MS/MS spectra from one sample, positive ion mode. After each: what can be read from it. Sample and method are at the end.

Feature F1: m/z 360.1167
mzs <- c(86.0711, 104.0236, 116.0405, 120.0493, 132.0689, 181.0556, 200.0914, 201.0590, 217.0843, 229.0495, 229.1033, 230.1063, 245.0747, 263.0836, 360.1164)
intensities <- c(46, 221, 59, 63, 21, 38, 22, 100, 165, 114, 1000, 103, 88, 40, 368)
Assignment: Formula candidates: C15H20F2N3O3S+ 0.47. RT = 145 s

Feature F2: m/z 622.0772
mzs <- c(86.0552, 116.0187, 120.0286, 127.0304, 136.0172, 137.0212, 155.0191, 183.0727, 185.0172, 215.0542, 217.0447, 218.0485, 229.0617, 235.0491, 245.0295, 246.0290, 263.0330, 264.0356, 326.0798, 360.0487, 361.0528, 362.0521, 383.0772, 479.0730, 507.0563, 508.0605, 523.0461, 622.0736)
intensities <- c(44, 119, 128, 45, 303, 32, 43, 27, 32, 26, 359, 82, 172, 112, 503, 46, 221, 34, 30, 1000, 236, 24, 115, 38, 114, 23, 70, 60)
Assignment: No annotation. RT = 161 s

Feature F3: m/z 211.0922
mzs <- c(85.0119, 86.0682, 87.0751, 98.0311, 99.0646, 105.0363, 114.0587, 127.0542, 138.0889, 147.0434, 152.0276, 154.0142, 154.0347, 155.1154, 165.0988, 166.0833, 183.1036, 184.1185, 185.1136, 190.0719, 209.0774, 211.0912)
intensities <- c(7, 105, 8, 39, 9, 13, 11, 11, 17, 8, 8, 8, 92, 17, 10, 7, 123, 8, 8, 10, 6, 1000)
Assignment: Unknown. RT = 146 s

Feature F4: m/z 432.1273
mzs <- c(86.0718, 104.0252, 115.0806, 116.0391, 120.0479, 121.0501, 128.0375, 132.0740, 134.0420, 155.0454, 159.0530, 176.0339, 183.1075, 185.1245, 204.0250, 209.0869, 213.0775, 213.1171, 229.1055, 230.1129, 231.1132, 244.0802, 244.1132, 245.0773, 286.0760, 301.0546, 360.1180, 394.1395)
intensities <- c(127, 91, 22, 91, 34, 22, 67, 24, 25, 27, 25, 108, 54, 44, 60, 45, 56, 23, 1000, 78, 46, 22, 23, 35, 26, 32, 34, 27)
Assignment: Unknown. RT = 166 s

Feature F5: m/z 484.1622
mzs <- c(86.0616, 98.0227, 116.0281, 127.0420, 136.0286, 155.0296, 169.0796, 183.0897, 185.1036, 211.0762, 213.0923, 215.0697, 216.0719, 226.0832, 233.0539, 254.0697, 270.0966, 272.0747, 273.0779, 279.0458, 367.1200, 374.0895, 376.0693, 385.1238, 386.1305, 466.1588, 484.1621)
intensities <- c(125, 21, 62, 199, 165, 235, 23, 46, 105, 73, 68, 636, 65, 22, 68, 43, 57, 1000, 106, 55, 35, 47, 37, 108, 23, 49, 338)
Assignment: Unknown. RT = 149 s

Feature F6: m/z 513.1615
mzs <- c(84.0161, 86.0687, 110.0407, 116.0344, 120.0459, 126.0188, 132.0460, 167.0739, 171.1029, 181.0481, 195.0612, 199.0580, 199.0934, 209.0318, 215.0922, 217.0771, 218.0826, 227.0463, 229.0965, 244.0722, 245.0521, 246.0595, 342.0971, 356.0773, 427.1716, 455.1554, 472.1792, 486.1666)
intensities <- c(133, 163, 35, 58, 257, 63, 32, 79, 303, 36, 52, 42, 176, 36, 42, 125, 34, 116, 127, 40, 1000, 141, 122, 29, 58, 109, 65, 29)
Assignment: Low-mass fragments fit 126.0188 C5H4NO3+, 116.0344 C4H6NO3+. RT = 165 s

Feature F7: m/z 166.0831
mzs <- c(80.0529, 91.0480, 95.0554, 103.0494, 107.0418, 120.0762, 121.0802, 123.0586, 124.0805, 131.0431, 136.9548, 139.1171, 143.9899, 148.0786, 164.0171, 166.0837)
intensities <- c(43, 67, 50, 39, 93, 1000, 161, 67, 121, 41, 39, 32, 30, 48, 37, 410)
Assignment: Formula candidates: C4H12N3O4+ 0.10. RT = 585 s

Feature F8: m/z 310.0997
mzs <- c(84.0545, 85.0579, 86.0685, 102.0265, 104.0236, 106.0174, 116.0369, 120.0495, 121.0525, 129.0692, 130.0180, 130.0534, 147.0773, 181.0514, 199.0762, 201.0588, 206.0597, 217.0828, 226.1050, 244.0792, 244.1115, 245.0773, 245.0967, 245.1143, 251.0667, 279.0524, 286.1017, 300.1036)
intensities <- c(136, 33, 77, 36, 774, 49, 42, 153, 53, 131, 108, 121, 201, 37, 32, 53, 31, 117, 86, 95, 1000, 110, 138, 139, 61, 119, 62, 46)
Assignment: Low-mass fragments fit 129.0692 C10H9+, 84.0545 C3H6N3+. RT = 145 s

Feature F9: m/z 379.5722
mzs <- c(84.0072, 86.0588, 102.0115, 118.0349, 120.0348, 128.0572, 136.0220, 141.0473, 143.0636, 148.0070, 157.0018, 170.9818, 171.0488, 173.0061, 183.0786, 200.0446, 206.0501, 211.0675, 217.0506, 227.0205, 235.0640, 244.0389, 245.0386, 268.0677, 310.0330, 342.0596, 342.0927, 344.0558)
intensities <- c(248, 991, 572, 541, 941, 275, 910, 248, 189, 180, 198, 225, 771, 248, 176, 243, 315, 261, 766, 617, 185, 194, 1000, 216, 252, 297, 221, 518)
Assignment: Low-mass fragments fit 86.0588 C4H8NO+, 84.0072 C3H2NO2+. RT = 162 s

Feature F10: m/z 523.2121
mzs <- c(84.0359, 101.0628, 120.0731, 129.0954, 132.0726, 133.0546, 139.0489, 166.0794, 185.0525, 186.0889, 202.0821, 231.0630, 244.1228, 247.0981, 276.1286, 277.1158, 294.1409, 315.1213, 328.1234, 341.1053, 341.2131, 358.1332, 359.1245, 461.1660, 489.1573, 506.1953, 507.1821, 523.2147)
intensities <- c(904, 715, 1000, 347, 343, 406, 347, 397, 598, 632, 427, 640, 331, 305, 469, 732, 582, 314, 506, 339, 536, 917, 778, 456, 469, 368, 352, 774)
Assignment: Ion C22H31N6O9+, likely [M+H]+ of C22H30N6O9; structure open. This scan alone may not settle the call. Confidence 0.85. RT = 76 s.
Fragment ions: m/z 139.0489 C6H7N2O2+; m/z 202.0821 C7H12N3O4+; m/z 244.1228 C5H18N5O6+; m/z 276.1286 C9H18N5O5+; m/z 294.1409 C9H20N5O6+; m/z 328.1234 C12H18N5O6+ (loss of C10H13NO3); m/z 341.1053 C8H17N6O9+ (loss of C14H14); m/z 358.1332 C13H20N5O7+ (loss of C9H11NO2); m/z 461.1660 C21H25N4O8+ (loss of CH6N2O); m/z 507.1821 C21H27N6O9+ (loss of CH4); m/z 523.2147 C22H31N6O9+ precursor
Structure candidates for C22H30N6O9 [M+H]+, most likely first: NC(=O)CCC(NC(=O)C(CC(=O)O)NC(=O)C(N)CC(N)=O)C(=O)NC(Cc1ccccc1)C(=O)O (in silico), p=8%; NC(=O)CCC(NC(=O)C(CC(N)=O)NC(=O)C(N)CC(=O)O)C(=O)NC(Cc1ccccc1)C(=O)O (in silico), p=4%; other, p=88%

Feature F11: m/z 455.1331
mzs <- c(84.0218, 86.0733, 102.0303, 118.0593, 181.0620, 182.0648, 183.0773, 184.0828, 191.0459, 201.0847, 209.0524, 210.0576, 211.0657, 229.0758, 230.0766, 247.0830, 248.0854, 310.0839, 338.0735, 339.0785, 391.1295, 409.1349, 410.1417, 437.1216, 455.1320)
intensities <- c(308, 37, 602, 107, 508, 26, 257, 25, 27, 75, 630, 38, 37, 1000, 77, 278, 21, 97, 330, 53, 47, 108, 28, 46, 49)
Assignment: Formula candidates: C21H23F3N2O4P+ 0.14. RT = 143 s

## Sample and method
Organism listed for the study: Homo sapiens
Acquired on: maXis
Extract: SPE, 100% methanol elution
Material: culture supernatant
Method: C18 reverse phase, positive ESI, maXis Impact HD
Strain: Staphylococcus epidermidis NIHLM015
Medium: tryptic soy broth
Setting: aerobic
Dataset: HMP cultures full set
Tags: bacteria, cultures, gut
Accession: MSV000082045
